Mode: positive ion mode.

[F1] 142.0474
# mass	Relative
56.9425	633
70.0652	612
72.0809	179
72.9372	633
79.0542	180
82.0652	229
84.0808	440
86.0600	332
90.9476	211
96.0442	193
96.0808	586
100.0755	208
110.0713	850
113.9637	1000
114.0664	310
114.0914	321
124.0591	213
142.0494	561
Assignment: Tentative composition C4H9NNaO3+. Some main peaks are unassigned, so the spectrum may be mixed. tR 0.4 min.

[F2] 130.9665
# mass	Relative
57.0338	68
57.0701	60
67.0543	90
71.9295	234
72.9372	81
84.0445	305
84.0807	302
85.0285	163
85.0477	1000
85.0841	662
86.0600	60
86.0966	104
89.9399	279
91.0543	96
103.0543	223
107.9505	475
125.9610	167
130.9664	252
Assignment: Reads as inorganic or metal-containing ion. This scan alone may not settle the call. (p = 0.78). tR 0.2 min.

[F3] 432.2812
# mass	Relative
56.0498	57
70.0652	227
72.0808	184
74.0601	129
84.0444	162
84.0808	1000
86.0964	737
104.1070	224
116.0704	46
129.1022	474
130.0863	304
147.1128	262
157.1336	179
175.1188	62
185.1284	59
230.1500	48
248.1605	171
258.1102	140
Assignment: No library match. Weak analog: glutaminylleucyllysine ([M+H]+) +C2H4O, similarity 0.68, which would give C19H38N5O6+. Candidate ion formulas, none certain: C19H38N5O6+ 0.22. Low-mass fragments fit 157.1336 C8H17N2O+, 147.1128 C6H15N2O2+, 130.0863 C6H12NO2+, 129.1022 C6H13N2O+, 104.1070 C5H14NO+, 86.0964 C5H12N+, 84.0808 C5H10N+, 84.0444 C4H6NO+, 74.0601 C3H8NO+, 72.0808 C4H10N+, 70.0652 C4H8N+, 56.0498 C3H6N+. tR 0.4 min.

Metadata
Sample origin: Mus musculus
Acquired on: Q Exactive
Preparation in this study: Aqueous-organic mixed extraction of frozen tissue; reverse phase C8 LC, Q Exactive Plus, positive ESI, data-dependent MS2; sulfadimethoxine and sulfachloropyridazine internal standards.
Sample metadata: material: cecum tissue; method: reverse phase C8, positive ESI, Q Exactive Plus, ddMS2; treatment: Trypanosoma cruzi infection; health: Chagas disease; time: 89 days post infection
Project: Mice GIMap Large-Intestine Positive
